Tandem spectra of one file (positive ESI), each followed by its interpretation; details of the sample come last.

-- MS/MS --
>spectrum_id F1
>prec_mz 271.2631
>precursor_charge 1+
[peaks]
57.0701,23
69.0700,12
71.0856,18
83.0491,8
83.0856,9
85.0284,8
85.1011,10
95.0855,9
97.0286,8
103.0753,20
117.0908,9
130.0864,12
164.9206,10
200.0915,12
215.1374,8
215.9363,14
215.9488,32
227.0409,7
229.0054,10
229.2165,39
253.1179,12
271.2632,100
Losses from the precursor: C3H6 to 229.2165. Small ions: 117.0908 C6H13O2+, 103.0753 C5H11O2+, 85.1011 C6H13+, 83.0856 C6H11+, 71.0856 C5H11+, 69.0700 C5H9+, 57.0701 C4H9+. Elutes at 6.5 min.

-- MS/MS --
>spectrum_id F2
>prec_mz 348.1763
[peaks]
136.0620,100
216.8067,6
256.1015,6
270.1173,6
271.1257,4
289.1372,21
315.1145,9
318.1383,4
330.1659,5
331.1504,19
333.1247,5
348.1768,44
Losses from the precursor: NH3 to 331.1504. Small ions: 136.0620 C5H6N5+. Elutes at 6.5 min.

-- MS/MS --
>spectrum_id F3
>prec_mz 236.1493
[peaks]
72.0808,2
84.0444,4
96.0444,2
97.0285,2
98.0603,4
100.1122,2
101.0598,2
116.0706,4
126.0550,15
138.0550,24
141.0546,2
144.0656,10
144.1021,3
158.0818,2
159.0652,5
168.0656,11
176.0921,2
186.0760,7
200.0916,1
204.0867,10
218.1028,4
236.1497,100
Small ions: 144.1021 C7H14NO2+, 116.0706 C5H10NO2+, 101.0598 C5H9O2+, 100.1122 C6H14N+, 72.0808 C4H10N+. Elutes at 6.5 min.

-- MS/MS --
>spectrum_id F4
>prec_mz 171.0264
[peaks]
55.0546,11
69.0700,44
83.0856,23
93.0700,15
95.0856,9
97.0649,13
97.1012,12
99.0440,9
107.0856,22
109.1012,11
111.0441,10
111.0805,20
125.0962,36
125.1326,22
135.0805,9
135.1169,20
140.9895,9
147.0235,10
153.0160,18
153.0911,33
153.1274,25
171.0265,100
Likely formula C5H8O5 ([M+Na]+, ion C5H8NaO5+). Some main peaks are unassigned, so the spectrum may be mixed. Elutes at 6.3 min.

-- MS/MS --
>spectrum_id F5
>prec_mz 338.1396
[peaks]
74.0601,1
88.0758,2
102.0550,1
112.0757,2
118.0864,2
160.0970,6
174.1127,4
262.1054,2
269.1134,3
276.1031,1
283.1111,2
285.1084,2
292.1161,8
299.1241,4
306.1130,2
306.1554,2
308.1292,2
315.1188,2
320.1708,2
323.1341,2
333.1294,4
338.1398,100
Losses from the precursor: CH2O to 308.1292, CH4O to 306.1130. Small ions: 174.1127 C8H16NO3+, 160.0970 C7H14NO3+, 118.0864 C5H12NO2+, 112.0757 C6H10NO+, 102.0550 C4H8NO2+, 88.0758 C4H10NO+, 74.0601 C3H8NO+. Elutes at 6.6 min.

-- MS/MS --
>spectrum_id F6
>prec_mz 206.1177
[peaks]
60.0447,1 C2H6NO+
74.0601,2 C3H8NO+
86.0601,1 C4H8NO+
86.0965,4 C5H12N+
87.0441,4 C4H7O2+
88.0475,2
88.0757,6 C4H10NO+
98.0601,3 C5H8NO+
113.0597,1 C6H9O2+ (loss of C6H7N)
114.0551,3 C5H8NO2+ (loss of C7H8)
116.0708,2 C5H10NO2+ (loss of C7H6)
118.0863,3 C5H12NO2+ (loss of C7H4)
126.0550,1 C6H8NO2+ (loss of C6H8)
132.1020,7
142.0862,2 C7H12NO2+ (loss of C5H4)
146.0810,2
156.0657,5
174.0762,2
174.1126,5
188.1076,1 C12H14NO+ (loss of H2O)
188.1282,2
206.1178,100 C12H16NO2+ precursor
Ion formula probably C12H16NO2+. Confidence 0.86. Elutes at 6.8 min.

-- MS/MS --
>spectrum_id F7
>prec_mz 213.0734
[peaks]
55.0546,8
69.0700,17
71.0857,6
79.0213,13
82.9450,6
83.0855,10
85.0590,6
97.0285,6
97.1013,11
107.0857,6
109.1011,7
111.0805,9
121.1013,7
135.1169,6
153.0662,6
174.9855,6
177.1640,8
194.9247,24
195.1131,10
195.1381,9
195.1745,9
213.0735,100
Ion formula probably C8H14NaO5+. Elutes at 6.1 min.

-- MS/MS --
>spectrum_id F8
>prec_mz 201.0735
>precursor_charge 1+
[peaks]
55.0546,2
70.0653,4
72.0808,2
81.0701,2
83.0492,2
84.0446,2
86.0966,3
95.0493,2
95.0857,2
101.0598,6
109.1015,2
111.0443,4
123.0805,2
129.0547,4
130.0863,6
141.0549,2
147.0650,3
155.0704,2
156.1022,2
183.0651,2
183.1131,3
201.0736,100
Small ions: 147.0650 C6H11O4+, 129.0547 C6H9O3+, 101.0598 C5H9O2+, 84.0446 C4H6NO+, 70.0653 C4H8N+, 55.0546 C4H7+. Elutes at 6.8 min.

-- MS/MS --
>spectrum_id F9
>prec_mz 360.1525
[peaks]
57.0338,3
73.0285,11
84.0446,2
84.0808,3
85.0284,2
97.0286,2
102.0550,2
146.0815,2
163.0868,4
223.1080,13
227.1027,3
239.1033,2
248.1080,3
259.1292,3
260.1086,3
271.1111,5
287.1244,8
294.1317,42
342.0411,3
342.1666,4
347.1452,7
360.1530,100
Small ions: 146.0815 C6H12NO3+, 102.0550 C4H8NO2+, 97.0286 C5H5O2+, 85.0284 C4H5O2+, 84.0808 C5H10N+, 84.0446 C4H6NO+, 73.0285 C3H5O2+, 57.0338 C3H5O+. Elutes at 6.6 min.

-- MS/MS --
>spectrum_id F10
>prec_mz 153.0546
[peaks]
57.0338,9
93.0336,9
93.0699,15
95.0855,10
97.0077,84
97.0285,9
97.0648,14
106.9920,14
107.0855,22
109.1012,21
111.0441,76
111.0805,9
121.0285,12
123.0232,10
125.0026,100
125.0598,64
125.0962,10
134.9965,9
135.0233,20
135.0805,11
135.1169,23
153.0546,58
Likely formula C8H8O3 ([M+H]+, ion C8H9O3+). Elutes at 6.5 min.

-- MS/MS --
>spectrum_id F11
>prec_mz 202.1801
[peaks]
62.0603,4 C2H8NO+
70.0652,2 C4H8N+
72.0808,2 C4H10N+
86.0966,2 C5H12N+
88.0394,2 C3H6NO2+
99.0441,1 C5H7O2+
102.0914,18 C5H12NO+
111.0441,2
123.1170,1 C9H15+ (loss of C2H9NO2)
124.0394,2
124.0758,2
125.0599,2
128.0708,4
142.0865,4
152.0708,1
156.1023,1
157.1336,2
167.0704,1
170.0812,3
184.0969,4
184.1334,2
202.1803,100 C11H24NO2+ precursor
Tentatively 4-Hydroxy-1-(2-hydroxyethyl)-2,2,6,6-tetramethylpiperidine, CC1(C)CC(O)CC(C)(C)N1CCO or a related isomer (C11H23NO2, [M+H]+). Confidence 0.52. Elutes at 6.6 min.
Chance of each structure for C11H23NO2 [M+H]+: 4-Hydroxy-1-(2-hydroxyethyl)-2,2,6,6-tetramethylpiperidine, CC1(C)CC(O)CC(C)(C)N1CCO 0.27; other 0.73

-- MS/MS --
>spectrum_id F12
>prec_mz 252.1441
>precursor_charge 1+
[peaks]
80.9479,4
104.1070,49 C5H14NO+
129.0555,2 C6H9O3+
132.1020,9 C6H14NO2+
164.1429,2
218.2368,5
233.9263,3
234.0966,3
252.1443,100 C10H22NO6+ precursor
Likely formula C10H22NO6 ([M]+, ion C10H22NO6+). Confidence 0.76. Elutes at 6.1 min.
Chance of each structure for C10H22NO6 [M]+: C[N+](C)(C)CCOC(=O)C(O)C(O)C(O)CO (in silico) 0.20; other 0.80

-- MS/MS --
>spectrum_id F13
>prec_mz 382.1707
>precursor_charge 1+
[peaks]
74.0601,9 C3H8NO+
84.0446,12 C4H6NO+
88.0757,8 C4H10NO+
98.0600,12 C5H8NO+
111.0441,10 C6H7O2+
116.0706,9 C5H10NO2+
118.0863,10 C5H12NO2+
126.0551,54 C6H8NO2+
128.0706,10 C6H10NO2+
138.0551,96 C7H8NO2+
144.0657,33 C6H10NO3+
160.0969,16 C7H14NO3+
168.0656,48 C8H10NO3+
170.0815,12 C8H12NO3+
174.1128,12 C8H16NO3+
186.0764,46 C8H12NO4+
188.0921,10 C8H14NO4+
190.1077,12 C8H16NO4+
204.0869,100 C8H14NO5+
208.1181,9 C8H18NO5+
218.1026,8 C9H16NO5+
364.1552,9
Tentatively alpha-Fucp-(1->3)-GlcpNAcOMe, COC1OC(CO)C(O)C(OC2OC(C)C(O)C(O)C2O)C1NC(C)=O or a related isomer (C15H27NO10, [M+H]+). Likely class: Organooxygen compounds. Confidence 0.50. Elutes at 6.7 min.

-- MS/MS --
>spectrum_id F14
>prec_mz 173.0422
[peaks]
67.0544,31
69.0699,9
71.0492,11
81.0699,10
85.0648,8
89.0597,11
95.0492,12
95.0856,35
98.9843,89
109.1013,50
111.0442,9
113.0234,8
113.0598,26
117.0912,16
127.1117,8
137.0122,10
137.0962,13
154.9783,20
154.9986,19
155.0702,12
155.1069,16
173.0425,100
Small ions: 89.0597 C4H9O2+, 71.0492 C4H7O+. Elutes at 6.2 min.

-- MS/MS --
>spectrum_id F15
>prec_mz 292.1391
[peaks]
70.0652,8 C4H8N+
84.0446,7 C4H6NO+
87.0441,9 C4H7O2+
90.0551,7 C3H8NO2+
98.0602,8 C5H8NO+
116.0707,15 C5H10NO2+
130.0865,33 C6H12NO2+
136.0760,8 C8H10NO+
139.0393,8 C7H7O3+
146.0814,8 C6H12NO3+
181.0499,8 C9H9O4+
185.0924,8
197.0924,6
224.0921,7 C11H14NO4+ (loss of CH8O3)
242.1021,14 C11H16NO5+ (loss of CH6O2)
255.0975,11
256.1185,7 C12H18NO5+ (loss of 2 H2O)
260.1132,24 C11H18NO6+ (loss of CH4O)
274.1299,34
274.1440,7
285.1451,18
292.1383,100 C12H22NO7+ precursor
Composition C12H22NO7+; not identified further. A better scan would help confirm this. Confidence 0.91. Elutes at 6.7 min.

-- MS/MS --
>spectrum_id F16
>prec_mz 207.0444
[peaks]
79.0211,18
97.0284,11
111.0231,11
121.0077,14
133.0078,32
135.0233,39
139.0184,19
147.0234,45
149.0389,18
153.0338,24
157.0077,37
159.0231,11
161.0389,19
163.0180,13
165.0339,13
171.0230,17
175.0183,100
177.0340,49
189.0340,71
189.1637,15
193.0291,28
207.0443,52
Losses from the precursor: H2O to 189.0340, CH2O to 177.0340, CH4O to 175.0183, C2H4O2 to 147.0234. Small ions: 97.0284 C5H5O2+. Elutes at 6.3 min.

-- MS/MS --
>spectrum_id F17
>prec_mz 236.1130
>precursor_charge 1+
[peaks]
70.0652,10 C4H8N+
84.0444,30 C4H6NO+
88.0393,12 C3H6NO2+
98.0601,17 C5H8NO+
116.0708,22 C5H10NO2+
118.0499,11 C4H8NO3+
126.0550,100 C6H8NO2+
136.0759,12 C8H10NO+
138.0551,94 C7H8NO2+ (loss of C2H10O4)
144.0656,42 C6H10NO3+ (loss of C3H8O3)
144.1020,13 C7H14NO2+ (loss of C2H4O4)
158.0812,15 C7H12NO3+ (loss of C2H6O3)
159.0656,17 C7H11O4+ (loss of C2H7NO2)
168.0655,38 C8H10NO3+ (loss of CH8O3)
176.0916,18 C7H14NO4+ (loss of C2H4O2)
186.0762,43 C8H12NO4+ (loss of CH6O2)
204.0868,49 C8H14NO5+ (loss of CH4O)
218.0816,10
218.1027,28 C9H16NO5+ (loss of H2O)
218.1177,11
218.1292,12
236.1134,43 C9H18NO6+ precursor
Likely Methyl 2-acetamido-2-deoxy-glucopyranoside, COC1OC(CO)C(O)C(O)C1NC(C)=O or a close isomer (C9H17NO6, [M+H]+). Confidence 0.74. Elutes at 6.6 min.

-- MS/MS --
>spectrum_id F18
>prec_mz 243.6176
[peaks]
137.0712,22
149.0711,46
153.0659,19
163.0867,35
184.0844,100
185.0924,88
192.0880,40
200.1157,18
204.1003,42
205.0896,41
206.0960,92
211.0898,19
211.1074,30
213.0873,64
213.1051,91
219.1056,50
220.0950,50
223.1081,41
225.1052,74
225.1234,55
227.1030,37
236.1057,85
No confident match or formula. Elutes at 6.4 min.

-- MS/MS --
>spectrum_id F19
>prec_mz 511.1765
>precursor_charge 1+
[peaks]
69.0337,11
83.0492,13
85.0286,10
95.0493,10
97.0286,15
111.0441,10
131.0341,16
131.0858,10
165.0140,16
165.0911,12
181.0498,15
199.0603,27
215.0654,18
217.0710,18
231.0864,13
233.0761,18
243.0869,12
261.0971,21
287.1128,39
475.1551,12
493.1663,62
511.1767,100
Losses from the precursor: H2O to 493.1663, 2 H2O to 475.1551. Small ions: 165.0911 C10H13O2+, 131.0858 C10H11+, 131.0341 C5H7O4+, 111.0441 C6H7O2+, 97.0286 C5H5O2+, 95.0493 C6H7O+, 85.0286 C4H5O2+, 83.0492 C5H7O+, 69.0337 C4H5O+. Elutes at 6.8 min.

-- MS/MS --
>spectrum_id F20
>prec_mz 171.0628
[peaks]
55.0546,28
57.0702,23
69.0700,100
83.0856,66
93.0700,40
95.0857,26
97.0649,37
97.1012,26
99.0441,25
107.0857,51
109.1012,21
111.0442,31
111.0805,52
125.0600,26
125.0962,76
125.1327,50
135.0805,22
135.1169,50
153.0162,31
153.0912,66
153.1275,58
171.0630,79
Likely formula C6H12O4 ([M+Na]+, ion C6H12NaO4+). Elutes at 6.2 min.

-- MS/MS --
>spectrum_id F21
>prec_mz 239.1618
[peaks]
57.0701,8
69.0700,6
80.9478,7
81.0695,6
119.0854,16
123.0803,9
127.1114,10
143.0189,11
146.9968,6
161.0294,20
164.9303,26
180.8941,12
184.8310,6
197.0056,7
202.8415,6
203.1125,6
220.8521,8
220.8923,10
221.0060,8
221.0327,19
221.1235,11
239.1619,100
Ion formula probably C12H24NaO3+. Another ion of the same compound would help confirm this. Elutes at 6.1 min.

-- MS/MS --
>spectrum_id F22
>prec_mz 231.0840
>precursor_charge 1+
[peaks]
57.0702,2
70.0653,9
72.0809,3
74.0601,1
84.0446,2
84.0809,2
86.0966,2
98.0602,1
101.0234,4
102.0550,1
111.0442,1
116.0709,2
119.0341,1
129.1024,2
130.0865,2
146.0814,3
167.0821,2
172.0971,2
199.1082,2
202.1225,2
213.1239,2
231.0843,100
Small ions: 167.0821 C8H11N2O2+, 119.0341 C4H7O4+, 102.0550 C4H8NO2+, 98.0602 C5H8NO+, 84.0809 C5H10N+, 84.0446 C4H6NO+, 74.0601 C3H8NO+, 72.0809 C4H10N+, 70.0653 C4H8N+, 57.0702 C4H9+. Elutes at 6.6 min.

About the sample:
Source given for the study: environmental samples
Study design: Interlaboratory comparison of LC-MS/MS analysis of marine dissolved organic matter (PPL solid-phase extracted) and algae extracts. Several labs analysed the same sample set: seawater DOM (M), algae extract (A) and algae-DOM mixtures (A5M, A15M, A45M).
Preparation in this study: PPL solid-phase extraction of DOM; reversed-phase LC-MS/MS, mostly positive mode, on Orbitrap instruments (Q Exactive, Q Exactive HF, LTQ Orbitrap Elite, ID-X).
Extract: PPL solid-phase extraction
Material: algae extract 45% in marine DOM
Method: laboratory 24
Title: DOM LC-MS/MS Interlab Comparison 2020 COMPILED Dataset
